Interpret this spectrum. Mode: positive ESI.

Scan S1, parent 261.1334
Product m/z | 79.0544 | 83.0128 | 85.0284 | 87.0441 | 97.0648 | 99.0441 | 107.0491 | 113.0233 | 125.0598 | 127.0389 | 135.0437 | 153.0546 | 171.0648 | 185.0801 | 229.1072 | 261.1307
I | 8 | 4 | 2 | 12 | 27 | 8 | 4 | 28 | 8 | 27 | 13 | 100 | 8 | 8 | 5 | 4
Fragments with one fitting formula: 125.0598 C7H9O2+, 113.0233 C5H5O3+, 99.0441 C5H7O2+, 97.0648 C6H9O+, 87.0441 C4H7O2+, 79.0544 C6H7+. No formula scored well. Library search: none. RT = 2.7 min

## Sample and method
Source: Tunicata
Mass spectrometer: Q Exactive
Preparation in this study: Frozen tunicate tissue extracted with dichloromethane-methanol (2:1); reverse phase C18 LC, ESI positive, Q Exactive.
This injection: extract: dichloromethane-methanol (2:1); material: tunicate tissue; method: C18 reverse phase, ESI positive, Q Exactive
Project: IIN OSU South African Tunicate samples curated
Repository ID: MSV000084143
